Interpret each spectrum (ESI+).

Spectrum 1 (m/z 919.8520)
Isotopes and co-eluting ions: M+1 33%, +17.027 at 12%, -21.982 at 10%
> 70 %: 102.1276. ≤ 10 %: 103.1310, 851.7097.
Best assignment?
The ion is C58H112NO6+. What was isolated is the M+1 isotope of that ion. Eluted at 11.7 min. Energy setting: 23.

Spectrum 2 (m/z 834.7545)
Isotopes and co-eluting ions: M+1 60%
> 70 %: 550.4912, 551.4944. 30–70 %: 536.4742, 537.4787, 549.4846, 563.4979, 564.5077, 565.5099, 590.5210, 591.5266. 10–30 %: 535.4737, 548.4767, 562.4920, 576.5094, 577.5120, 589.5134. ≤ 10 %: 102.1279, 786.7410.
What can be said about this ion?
Tentative composition C52H100NO6+. Eluted at 11.7 min. Energy setting: 23.

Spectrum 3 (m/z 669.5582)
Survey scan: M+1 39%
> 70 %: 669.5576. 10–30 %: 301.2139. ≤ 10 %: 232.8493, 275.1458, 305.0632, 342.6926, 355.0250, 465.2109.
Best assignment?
A weak lead: CE 18:3, C45H74O2, [M+Na]+. This scan alone may not settle the call. Eluted at 11.7 min. Energy setting: 23.
Peak assignments: m/z 669.5576 precursor | m/z 301.2139 C18H30NaO2+

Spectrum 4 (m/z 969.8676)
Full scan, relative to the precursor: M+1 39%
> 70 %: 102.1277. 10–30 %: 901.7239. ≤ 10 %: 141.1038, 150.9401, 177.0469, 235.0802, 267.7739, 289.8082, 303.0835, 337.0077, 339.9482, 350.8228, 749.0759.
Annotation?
Tentative composition C62H114NO6+. What was isolated is the M+1 isotope of that ion. Eluted at 11.8 min. Energy setting: 23.

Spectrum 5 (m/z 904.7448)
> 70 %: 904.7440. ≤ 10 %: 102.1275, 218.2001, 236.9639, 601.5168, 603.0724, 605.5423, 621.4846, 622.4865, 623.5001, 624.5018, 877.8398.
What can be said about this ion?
The ion is C57H100NaO6+. What was isolated is the M+1 isotope of that ion. The spectrum may be mixed. Eluted at 11.8 min. Energy setting: 23.

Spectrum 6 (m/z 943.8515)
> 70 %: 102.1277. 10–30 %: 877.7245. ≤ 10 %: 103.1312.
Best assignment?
Tentative composition C60H112NO6+. What was isolated is the M+1 isotope of that ion. Eluted at 11.8 min. Energy setting: 23.

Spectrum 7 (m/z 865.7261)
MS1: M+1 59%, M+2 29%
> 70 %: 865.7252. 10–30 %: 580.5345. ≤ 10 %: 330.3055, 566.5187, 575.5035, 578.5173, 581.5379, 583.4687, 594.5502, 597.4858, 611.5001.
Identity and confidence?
The ion is C54H98NaO6+. This ion alone may not settle the call. Eluted at 11.8 min. Energy setting: 23.

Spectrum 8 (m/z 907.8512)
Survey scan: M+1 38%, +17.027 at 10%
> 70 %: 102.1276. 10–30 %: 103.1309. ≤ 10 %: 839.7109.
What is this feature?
Tentative composition C57H112NO6+. What was isolated is the M+1 isotope of that ion. Eluted at 11.8 min. Energy setting: 23.

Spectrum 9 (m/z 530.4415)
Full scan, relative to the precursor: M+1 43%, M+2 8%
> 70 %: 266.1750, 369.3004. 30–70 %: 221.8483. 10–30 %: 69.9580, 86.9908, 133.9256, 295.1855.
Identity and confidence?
Tentative composition C30H60NO6+. Eluted at 11.9 min. Energy setting: 23.
Peak assignments: m/z 369.3004 C22H41O4+ | m/z 266.1750 C15H24NO3+

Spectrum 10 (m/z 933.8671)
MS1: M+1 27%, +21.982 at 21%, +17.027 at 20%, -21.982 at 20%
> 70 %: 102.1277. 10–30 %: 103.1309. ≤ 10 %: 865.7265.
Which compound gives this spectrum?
The ion is C59H114NO6+. What was isolated is the M+1 isotope of that ion. Eluted at 11.9 min. Energy setting: 23.

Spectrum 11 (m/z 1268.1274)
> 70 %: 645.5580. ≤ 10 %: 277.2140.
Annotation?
Tentative composition C86H148NaO4+. This scan alone may not settle the call. Much of the strong signal is not assigned to this ion. Eluted at 11.9 min. Energy setting: 23.

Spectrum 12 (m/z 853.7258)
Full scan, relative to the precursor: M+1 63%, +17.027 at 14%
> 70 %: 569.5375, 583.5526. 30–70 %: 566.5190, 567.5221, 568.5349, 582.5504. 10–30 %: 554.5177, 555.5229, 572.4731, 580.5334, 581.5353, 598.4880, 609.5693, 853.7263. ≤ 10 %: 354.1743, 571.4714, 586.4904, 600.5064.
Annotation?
The ion is C53H98NaO6+. This ion alone may not settle the call. Much of the strong signal is not assigned to this ion. Eluted at 11.9 min. Energy setting: 23.

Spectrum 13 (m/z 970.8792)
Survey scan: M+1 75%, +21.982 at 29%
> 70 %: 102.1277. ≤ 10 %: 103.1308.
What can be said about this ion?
Tentative composition C62H116NO6+. Eluted at 11.9 min. Energy setting: 23.

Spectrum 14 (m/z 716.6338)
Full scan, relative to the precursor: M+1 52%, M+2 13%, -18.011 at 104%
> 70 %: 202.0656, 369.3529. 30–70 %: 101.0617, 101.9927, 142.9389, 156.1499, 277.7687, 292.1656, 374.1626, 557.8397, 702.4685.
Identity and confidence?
Tentative composition C49H82NO2+. Much of the strong signal is not assigned to this ion. Eluted at 12.0 min. Energy setting: 23.

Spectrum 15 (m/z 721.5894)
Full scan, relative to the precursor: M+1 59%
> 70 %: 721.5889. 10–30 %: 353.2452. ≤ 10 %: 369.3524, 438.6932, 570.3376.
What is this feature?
A weak lead: CE 22:5, C49H78O2, [M+Na]+. This scan alone may not settle the call. Eluted at 12.0 min. Energy setting: 23.
Peak assignments: m/z 721.5889 precursor | m/z 369.3524 C27H45+ | m/z 353.2452 C22H34NaO2+

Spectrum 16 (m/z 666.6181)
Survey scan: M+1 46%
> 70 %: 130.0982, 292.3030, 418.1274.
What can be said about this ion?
The ion is C45H80NO2+. This ion alone may not settle the call. Eluted at 12.0 min. Energy setting: 23.

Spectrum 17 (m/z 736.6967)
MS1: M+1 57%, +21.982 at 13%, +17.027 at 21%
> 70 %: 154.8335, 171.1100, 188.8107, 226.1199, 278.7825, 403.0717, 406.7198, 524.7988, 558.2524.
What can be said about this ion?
Tentative composition C50H90NO2+. This scan alone may not settle the call. Much of the strong signal is not assigned to this ion. Eluted at 12.0 min. Energy setting: 23.

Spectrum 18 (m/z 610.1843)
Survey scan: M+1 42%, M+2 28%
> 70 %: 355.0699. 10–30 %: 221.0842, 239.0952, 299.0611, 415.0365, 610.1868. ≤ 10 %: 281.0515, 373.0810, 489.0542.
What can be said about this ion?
Reads as siloxane background ion. Eluted at 12.0 min. Energy setting: 23.

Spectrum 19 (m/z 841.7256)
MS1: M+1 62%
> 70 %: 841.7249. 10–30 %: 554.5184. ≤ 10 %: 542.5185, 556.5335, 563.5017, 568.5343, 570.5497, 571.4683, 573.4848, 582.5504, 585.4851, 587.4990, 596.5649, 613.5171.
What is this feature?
The ion is C52H98NaO6+. This ion alone may not settle the call. Eluted at 12.0 min. Energy setting: 23.

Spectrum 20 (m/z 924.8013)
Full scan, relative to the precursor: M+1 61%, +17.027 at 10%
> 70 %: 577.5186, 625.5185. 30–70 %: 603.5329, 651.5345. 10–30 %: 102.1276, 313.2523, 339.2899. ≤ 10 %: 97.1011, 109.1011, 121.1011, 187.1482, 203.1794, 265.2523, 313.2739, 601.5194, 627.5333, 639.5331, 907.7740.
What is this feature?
The ion is C59H106NO6+. This scan alone may not settle the call. Eluted at 12.1 min. Energy setting: 23.
Peak assignments: m/z 907.7740 C59H103O6+ loss of NH3 | m/z 651.5345 C43H71O4+ | m/z 639.5331 C42H71O4+ | m/z 627.5333 C41H71O4+ | m/z 625.5185 C41H69O4+ | m/z 603.5329 C39H71O4+ | m/z 601.5194 C39H69O4+ | m/z 577.5186 C37H69O4+ | m/z 339.2899 C21H39O3+ | m/z 313.2739 C19H37O3+ | m/z 313.2523 C22H33O+ | m/z 265.2523 C18H33O+ | m/z 203.1794 C15H23+ | m/z 187.1482 C14H19+ | m/z 121.1011 C9H13+ | m/z 109.1011 C8H13+ | m/z 97.1011 C7H13+

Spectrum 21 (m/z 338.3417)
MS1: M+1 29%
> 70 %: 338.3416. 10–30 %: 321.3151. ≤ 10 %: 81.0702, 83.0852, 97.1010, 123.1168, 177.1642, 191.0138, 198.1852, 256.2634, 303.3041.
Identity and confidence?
A weak lead: FA 22:1 amide, C22H43NO, [M+H]+. Eluted at 12.1 min. Energy setting: 23.
Peak assignments: m/z 338.3416 precursor | m/z 321.3151 C22H41O+ loss of NH3 | m/z 303.3041 C22H39+ loss of H2O + NH3 | m/z 256.2634 C16H34NO+ loss of C6H10 | m/z 198.1852 C12H24NO+ | m/z 177.1642 C13H21+ | m/z 123.1168 C9H15+ | m/z 97.1010 C7H13+ | m/z 83.0852 C6H11+ | m/z 81.0702 C6H9+

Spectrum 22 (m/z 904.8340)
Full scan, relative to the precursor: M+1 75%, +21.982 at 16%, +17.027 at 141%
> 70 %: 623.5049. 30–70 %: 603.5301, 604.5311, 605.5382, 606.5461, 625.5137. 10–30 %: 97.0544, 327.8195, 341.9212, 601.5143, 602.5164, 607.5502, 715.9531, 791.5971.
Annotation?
Tentative composition C57H110NO6+. Eluted at 12.1 min. Energy setting: 23.

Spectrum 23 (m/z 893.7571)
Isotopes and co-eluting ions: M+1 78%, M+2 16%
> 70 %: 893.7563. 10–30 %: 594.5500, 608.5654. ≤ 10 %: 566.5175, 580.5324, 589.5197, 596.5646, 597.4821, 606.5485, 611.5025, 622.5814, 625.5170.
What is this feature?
The ion is C56H102NaO6+. This scan alone may not settle the call. Eluted at 12.2 min. Energy setting: 23.

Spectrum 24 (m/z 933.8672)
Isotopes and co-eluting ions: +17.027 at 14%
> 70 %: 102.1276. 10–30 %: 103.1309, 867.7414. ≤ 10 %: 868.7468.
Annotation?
Tentative composition C59H114NO6+. What was isolated is the M+1 isotope of that ion. Eluted at 12.2 min. Energy setting: 23.

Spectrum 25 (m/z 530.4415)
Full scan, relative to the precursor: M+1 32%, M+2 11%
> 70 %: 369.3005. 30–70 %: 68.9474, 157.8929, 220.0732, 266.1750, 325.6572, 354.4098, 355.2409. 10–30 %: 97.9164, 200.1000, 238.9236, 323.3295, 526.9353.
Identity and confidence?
Tentative composition C30H60NO6+. Much of the strong signal is not assigned to this ion. Eluted at 12.2 min. Energy setting: 23.

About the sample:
Sample origin: Homo sapiens
Mass spectrometer: Thermo Orbitrap Exploris 240
Study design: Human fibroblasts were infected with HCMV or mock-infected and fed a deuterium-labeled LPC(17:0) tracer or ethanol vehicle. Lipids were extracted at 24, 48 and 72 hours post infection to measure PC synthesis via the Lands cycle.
Time: 24 hours post infection
Strain: HFF-hTERT fibroblasts
Material: cultured fibroblast cells
Treatment: mock infection
Sample: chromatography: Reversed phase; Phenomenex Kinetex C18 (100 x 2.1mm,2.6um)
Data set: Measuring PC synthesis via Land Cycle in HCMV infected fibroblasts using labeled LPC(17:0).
